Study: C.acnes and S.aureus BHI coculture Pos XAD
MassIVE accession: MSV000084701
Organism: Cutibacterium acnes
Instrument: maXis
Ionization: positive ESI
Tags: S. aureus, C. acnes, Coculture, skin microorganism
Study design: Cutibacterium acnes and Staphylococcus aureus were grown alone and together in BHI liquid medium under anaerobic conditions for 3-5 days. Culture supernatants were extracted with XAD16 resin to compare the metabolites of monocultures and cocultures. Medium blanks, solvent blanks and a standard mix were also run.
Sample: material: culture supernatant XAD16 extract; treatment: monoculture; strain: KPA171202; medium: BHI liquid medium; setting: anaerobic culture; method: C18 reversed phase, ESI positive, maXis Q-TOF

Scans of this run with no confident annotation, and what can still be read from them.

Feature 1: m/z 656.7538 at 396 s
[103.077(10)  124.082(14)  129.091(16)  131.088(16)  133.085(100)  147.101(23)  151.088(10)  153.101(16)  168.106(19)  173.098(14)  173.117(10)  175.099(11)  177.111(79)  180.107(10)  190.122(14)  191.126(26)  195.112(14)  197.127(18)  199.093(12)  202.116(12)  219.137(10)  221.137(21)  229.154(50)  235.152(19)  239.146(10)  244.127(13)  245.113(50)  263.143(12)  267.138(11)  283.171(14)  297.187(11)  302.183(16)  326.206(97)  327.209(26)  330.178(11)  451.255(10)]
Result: Small ions: 173.117 C9H17O3+, 153.101 C8H13N2O+, 147.101 C7H15O3+, 133.085 C6H13O3+, 129.091 C7H13O2+. No confident formula. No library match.

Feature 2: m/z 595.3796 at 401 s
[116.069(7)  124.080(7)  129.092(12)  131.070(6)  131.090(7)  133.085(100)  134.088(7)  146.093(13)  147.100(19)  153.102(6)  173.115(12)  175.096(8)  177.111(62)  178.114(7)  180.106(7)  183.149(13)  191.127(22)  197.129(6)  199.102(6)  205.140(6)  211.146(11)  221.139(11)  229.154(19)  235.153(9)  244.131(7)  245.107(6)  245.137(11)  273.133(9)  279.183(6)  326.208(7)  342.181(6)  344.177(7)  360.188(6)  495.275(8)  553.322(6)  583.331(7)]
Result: Small ions: 153.102 C8H13N2O+, 131.070 C6H11O3+. Ranked ion formulas (unconfirmed): C29H51N6O7+, score 0.13. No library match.

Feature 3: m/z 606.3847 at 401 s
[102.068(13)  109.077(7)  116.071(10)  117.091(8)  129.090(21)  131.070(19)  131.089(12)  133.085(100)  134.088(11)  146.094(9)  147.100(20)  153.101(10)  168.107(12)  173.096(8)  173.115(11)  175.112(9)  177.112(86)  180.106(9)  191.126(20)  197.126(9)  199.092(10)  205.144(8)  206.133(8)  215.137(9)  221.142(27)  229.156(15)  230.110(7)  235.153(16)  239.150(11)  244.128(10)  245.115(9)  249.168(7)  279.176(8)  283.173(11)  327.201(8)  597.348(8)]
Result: Small ions: 153.101 C8H13N2O+, 133.085 C6H13O3+, 117.091 C6H13O2+, 116.071 C5H10NO2+. No confident formula. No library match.

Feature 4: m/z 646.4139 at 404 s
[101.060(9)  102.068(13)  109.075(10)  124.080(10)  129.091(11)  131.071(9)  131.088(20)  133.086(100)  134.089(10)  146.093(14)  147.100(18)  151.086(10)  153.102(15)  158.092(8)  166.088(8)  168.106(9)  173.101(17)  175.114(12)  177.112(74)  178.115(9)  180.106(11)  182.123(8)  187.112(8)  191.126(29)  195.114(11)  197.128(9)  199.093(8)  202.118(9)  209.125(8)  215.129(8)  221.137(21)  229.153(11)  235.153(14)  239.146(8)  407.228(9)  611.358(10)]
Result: Small ions: 158.092 C6H12N3O2+, 153.102 C8H13N2O+, 133.086 C6H13O3+, 129.091 C7H13O2+, 109.075 C6H9N2+, 101.060 C5H9O2+. No confident formula. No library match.

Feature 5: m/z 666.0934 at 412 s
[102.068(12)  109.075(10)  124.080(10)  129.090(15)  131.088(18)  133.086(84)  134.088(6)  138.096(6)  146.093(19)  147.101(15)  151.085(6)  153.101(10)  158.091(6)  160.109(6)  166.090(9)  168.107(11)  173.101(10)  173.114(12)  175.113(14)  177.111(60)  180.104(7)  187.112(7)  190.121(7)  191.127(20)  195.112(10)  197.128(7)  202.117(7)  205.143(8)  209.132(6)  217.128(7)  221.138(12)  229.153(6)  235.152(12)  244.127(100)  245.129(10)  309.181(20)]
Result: Small ions: 133.086 C6H13O3+, 129.090 C7H13O2+, 109.075 C6H9N2+. No confident formula. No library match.

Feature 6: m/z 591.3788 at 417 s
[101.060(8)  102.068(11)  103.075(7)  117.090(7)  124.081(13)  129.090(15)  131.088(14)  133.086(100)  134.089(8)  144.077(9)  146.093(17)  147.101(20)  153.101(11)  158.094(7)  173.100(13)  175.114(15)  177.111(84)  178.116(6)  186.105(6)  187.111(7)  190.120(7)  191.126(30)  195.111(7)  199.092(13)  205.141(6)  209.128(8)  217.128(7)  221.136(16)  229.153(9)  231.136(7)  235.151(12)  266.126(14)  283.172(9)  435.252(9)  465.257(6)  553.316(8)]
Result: Small ions: 153.101 C8H13N2O+, 147.101 C7H15O3+, 144.077 C5H10N3O2+, 133.086 C6H13O3+, 117.090 C6H13O2+, 103.075 C5H11O2+. No confident formula. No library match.

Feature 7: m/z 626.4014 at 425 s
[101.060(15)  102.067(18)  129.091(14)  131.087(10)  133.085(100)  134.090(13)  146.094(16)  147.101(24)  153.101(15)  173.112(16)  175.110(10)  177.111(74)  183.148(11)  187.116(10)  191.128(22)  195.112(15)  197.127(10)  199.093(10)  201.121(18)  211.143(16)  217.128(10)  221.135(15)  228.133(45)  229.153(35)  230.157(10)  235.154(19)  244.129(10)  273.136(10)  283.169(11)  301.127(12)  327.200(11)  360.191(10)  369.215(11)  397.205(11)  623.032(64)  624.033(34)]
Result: Small ions: 147.101 C7H15O3+, 133.085 C6H13O3+, 129.091 C7H13O2+, 101.060 C5H9O2+. No confident formula. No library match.

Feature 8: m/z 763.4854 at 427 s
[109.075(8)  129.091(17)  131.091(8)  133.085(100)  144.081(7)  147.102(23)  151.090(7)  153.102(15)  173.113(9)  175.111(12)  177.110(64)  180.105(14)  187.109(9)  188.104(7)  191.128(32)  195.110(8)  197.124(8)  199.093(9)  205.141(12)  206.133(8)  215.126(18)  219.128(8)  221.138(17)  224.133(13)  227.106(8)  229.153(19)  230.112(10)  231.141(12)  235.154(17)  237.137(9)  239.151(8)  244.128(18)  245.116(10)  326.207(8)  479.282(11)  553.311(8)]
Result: Small ions: 153.102 C8H13N2O+, 147.102 C7H15O3+, 144.081 C10H10N+, 133.085 C6H13O3+, 129.091 C7H13O2+. No confident formula. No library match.
